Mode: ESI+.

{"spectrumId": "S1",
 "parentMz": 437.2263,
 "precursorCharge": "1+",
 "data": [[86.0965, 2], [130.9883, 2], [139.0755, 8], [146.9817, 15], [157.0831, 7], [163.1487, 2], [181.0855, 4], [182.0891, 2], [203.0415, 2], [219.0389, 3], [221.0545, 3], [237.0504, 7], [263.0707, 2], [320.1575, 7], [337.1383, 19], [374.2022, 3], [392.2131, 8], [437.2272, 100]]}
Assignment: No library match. Formula: undetermined. Low-mass fragments fit 163.1487 C12H19+, 86.0965 C5H12N+. It comes off at 4.4 min.

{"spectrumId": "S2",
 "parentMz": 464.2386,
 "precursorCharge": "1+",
 "data": [[195.0025, 3], [301.2376, 4], [341.2307, 6, "C17H34NaO5+"], [403.1872, 22, "C17H33NaO7P+"], [421.1966, 100, "C17H35NaO8P+"], [464.2391, 20, "precursor"]]}
Assignment: A weak lead: LPE 14:0;O, C19H40NO8P, [M+Na]+. Another ion of the same compound would help confirm this. Confidence 0.74. It comes off at 4.4 min.

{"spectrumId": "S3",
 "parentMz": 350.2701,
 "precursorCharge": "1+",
 "data": [[81.0702, 3, "C6H9+"], [84.0808, 4, "C5H10N+"], [95.0855, 2, "C7H11+"], [109.1010, 3, "C8H13+"], [119.0859, 2, "C9H11+"], [145.1013, 4, "C11H13+"], [147.0441, 23, "C9H7O2+"], [159.1174, 3, "C12H15+"], [161.1327, 4, "C12H17+"], [162.1280, 4, "C11H16N+"], [171.1186, 3], [173.1326, 3, "C13H17+"], [189.1275, 3, "C13H17O+"], [192.1381, 4, "C12H18NO+"], [199.1117, 3], [203.1796, 4, "C15H23+"], [213.1645, 3], [230.1911, 3, "C16H24N+"], [231.1745, 4, "C16H23O+"], [241.1592, 7], [254.7448, 2], [258.1856, 11], [259.1703, 4], [276.1954, 33, "C17H26NO2+"], [305.2097, 3, "C19H29O3+"], [315.1955, 3], [341.9313, 2], [350.2697, 100, "precursor"]]}
Assignment: Best ion formula, uncertain: C21H36NO3+. Confidence 0.86. It comes off at 4.2 min.
Ranked candidates for C21H32O3 [M+NH4]+: 22% oxymetholone, CC12CC(=CO)C(=O)CC1CCC1C2CCC2(C)C1CCC2(C)O; 4% Alfaxalone, CC(=O)C1CCC2C3CCC4CC(O)CCC4(C)C3C(=O)CC12C; 4% 17alpha-hydroxypregnenolone, CC(=O)C1(O)CCC2C3CC=C4CC(O)CCC4(C)C3CCC21C; 70% not listed

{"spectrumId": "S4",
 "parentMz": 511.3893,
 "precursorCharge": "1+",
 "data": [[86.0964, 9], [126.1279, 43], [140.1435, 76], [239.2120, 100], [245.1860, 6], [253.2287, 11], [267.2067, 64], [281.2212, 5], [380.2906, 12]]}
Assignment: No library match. Formula candidates: C32H51N2O3+ 0.70. If right, neutral C32H50N2O3, [M+H]+. Assuming C32H51N2O3+: peaks explained: 281.2212 C16H29N2O2+, 267.2067 C15H27N2O2+, 253.2287 C15H29N2O+, 245.1860 C12H25N2O3+, 239.2120 C14H27N2O+, 140.1435 C9H18N+, 126.1279 C8H16N+, 86.0964 C5H12N+. It comes off at 4.3 min.

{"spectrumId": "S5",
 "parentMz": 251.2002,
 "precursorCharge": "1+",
 "data": [[81.0701, 7, "C6H9+"], [83.0857, 3], [93.0700, 3], [95.0857, 14, "C7H11+"], [98.9842, 24], [107.0856, 8, "C8H11+"], [109.1012, 17, "C8H13+"], [117.0700, 3], [119.0856, 3], [121.1010, 10, "C9H13+"], [123.0803, 3], [123.1170, 11, "C9H15+"], [135.1171, 12, "C10H15+"], [137.1325, 8, "C10H17+"], [145.1011, 7], [147.1177, 7, "C11H15+"], [149.1324, 3], [152.0473, 4], [163.1485, 4, "C12H19+"], [191.1795, 100, "C14H23+"], [192.1833, 3], [205.1587, 7, "C14H21O+"], [209.1332, 3], [209.2099, 7], [215.1797, 10, "C16H23+"], [233.1536, 7], [233.1902, 32, "C16H25O+"], [251.2004, 46, "precursor"]]}
Assignment: [M+H]+ of C16H26O2; a weak lead is Sclareolide, CC1(C)CCCC2(C)C1CCC1(C)OC(=O)CC12 or something close to it. Confidence 0.69. It comes off at 4.7 min.
Ranked candidates for C16H26O2 [M+H]+: 32% Sclareolide, CC1(C)CCCC2(C)C1CCC1(C)OC(=O)CC12; 7% CC1CCC2C(C)(C)CCCC23OC(=O)CC13C; 6% CC1CC2C(C)(C)CCCC2(C)C2CC(=O)OC12; 5% CC1CCC2C(C)(C)CCCC23CC(=O)OC13C; 3% CC1CCCC2(C)C1CCC(C)C21CCC(=O)O1; 47% not listed

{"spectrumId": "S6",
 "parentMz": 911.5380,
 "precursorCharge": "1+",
 "data": [[75.0444, 5, "C3H7O2+"], [98.9843, 6, "H4O4P+"], [155.0105, 58, "C3H8O5P+"], [198.0536, 2], [216.0648, 2], [315.2533, 79, "C18H35O4+"], [395.2196, 38], [438.2616, 60, "C20H41NO7P+"], [456.2726, 100]]}
Assignment: Best ion formula, uncertain: C40H85N2O16P2+. Confidence 0.84. It comes off at 4.7 min.

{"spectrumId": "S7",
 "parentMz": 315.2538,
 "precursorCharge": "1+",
 "data": [[75.0445, 37, "C3H7O2+"], [78.0353, 4], [79.0547, 4, "C6H7+"], [81.0701, 28, "C6H9+"], [83.0858, 32, "C6H11+"], [93.0701, 6, "C7H9+"], [95.0856, 33, "C7H11+"], [97.1011, 23, "C7H13+"], [99.0809, 6, "C6H11O+"], [105.0333, 20, "C7H5O+"], [105.0705, 4], [107.0855, 7, "C8H11+"], [109.1012, 26, "C8H13+"], [111.1171, 8, "C8H15+"], [121.1013, 7, "C9H13+"], [123.1169, 18, "C9H15+"], [131.0709, 6, "C6H11O3+"], [135.1167, 7, "C10H15+"], [149.0599, 100], [149.1326, 6, "C11H17+"], [159.1168, 5, "C12H15+"], [173.1336, 5, "C13H17+"], [227.1418, 6], [261.2214, 10, "C18H29O+"], [269.1882, 24], [279.2315, 38, "C18H31O2+"], [297.1843, 7], [315.2534, 87, "precursor"]]}
Assignment: Likely formula C18H34O4 ([M+H]+, ion C18H35O4+). Confidence 0.72. It comes off at 4.6 min.

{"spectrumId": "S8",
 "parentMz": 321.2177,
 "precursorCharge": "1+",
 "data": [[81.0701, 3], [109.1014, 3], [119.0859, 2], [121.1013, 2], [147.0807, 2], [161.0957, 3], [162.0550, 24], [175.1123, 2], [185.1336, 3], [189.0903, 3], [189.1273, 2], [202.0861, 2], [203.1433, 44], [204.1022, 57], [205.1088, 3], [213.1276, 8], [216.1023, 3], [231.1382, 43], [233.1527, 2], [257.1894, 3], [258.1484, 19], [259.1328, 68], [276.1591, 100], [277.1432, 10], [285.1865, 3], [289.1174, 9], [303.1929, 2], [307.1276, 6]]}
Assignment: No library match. Formula candidates: C18H29N2O3+ 0.33. Mass differences fit C2H7N to 276.1591. It comes off at 4.2 min.

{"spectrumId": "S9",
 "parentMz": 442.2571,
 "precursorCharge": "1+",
 "data": [[75.0444, 11, "C3H7O2+"], [83.0857, 6, "C6H11+"], [86.0967, 3], [89.0598, 4, "C4H9O2+"], [97.1013, 6, "C7H13+"], [98.9843, 17, "H4O4P+"], [111.1170, 2], [140.1438, 10, "C9H18N+"], [155.0105, 82, "C3H8O5P+"], [173.0215, 3], [198.0521, 3], [216.0639, 2], [225.1594, 2], [227.1752, 8], [239.2125, 5], [301.2370, 100, "C17H33O4+"], [381.2038, 22, "C17H34O7P+"], [424.2457, 12, "C19H39NO7P+"], [442.2555, 9, "precursor"]]}
Assignment: A weak lead: LPE 14:0;O, C19H40NO8P, [M+H]+. Confidence 0.76. It comes off at 4.4 min.

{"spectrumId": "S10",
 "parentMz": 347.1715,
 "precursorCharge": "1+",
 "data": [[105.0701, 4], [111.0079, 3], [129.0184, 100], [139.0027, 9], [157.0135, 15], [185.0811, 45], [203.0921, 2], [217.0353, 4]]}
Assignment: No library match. Formula candidates: C16H27O8+ 0.29. Low-mass fragments fit 157.0135 C6H5O5+. It comes off at 4.8 min.

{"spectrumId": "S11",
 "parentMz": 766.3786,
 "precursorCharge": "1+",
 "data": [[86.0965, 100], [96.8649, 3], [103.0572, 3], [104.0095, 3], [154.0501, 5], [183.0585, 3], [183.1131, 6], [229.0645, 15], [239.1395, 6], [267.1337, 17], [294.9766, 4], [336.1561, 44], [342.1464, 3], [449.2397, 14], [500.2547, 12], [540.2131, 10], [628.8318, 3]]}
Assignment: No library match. Formula: undetermined. Low-mass fragments fit 154.0501 C7H8NO3+, 86.0965 C5H12N+. Often a marker: 86.0965 (leucine or isoleucine immonium); isomers are possible. It comes off at 4.1 min.

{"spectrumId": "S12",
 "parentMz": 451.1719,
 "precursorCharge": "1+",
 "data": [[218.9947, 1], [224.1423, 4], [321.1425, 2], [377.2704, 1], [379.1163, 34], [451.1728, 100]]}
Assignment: Best ion formula, uncertain: C24H28NaO7+. Another ion of the same compound would help confirm this. Confidence 0.66. It comes off at 4.5 min.

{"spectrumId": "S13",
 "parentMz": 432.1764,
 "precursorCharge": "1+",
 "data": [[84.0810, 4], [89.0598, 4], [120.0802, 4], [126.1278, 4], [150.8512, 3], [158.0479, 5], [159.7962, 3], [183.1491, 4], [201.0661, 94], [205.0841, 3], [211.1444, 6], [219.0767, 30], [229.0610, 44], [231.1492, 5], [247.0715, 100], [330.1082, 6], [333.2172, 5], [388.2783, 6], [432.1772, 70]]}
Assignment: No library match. Formula candidates: C21H26N3O7+ 0.80. If right, neutral C21H25N3O7, [M+H]+. Assuming C21H26N3O7+: fragment formulas: 330.1082 C16H16N3O5+, 247.0715 C12H11N2O4+, 231.1492 C14H19N2O+, 229.0610 C12H9N2O3+, 219.0767 C11H11N2O3+, 211.1444 C11H19N2O2+, 201.0661 C11H9N2O2+, 183.1491 C10H19N2O+, 126.1278 C8H16N+, 120.0802 C8H10N+. It comes off at 4.4 min.

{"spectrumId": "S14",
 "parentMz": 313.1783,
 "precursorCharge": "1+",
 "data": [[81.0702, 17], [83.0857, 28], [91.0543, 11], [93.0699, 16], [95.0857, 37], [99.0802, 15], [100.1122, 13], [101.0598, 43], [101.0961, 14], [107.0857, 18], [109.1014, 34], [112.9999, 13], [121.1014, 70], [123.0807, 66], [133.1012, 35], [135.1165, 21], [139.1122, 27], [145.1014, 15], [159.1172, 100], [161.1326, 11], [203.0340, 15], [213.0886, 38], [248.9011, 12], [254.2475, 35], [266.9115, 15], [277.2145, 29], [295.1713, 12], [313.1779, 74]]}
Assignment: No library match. Formula: undetermined. Low-mass fragments fit 161.1326 C12H17+, 159.1172 C12H15+, 145.1014 C11H13+, 139.1122 C9H15O+, 135.1165 C10H15+, 133.1012 C10H13+, 123.0807 C8H11O+, 121.1014 C9H13+, 109.1014 C8H13+, 107.0857 C8H11+, 101.0961 C6H13O+, 101.0598 C5H9O2+, 100.1122 C6H14N+, 95.0857 C7H11+, 93.0699 C7H9+, 91.0543 C7H7+, 83.0857 C6H11+, 81.0702 C6H9+. It comes off at 4.7 min.

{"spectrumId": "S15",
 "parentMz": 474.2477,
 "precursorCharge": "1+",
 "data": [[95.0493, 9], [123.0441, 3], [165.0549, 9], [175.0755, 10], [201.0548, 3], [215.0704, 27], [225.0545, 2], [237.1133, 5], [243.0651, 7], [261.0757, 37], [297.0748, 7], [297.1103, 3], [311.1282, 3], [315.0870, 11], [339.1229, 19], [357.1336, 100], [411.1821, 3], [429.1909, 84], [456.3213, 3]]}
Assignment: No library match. Formula candidates: C26H36NO7+ 0.30. Mass differences fit C2H7N to 429.1909. Low-mass fragments fit 95.0493 C6H7O+. It comes off at 4.5 min.

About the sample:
Source: Amycolatopsis
Instrument: Q-Exactive
Preparation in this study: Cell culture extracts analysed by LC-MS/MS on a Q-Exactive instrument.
Study design: Non-targeted MS/MS profiling of extracts from Amycolatopsis cell cultures, with blank runs included.
Run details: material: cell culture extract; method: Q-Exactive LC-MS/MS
Project: Amycolatopsis Extracts
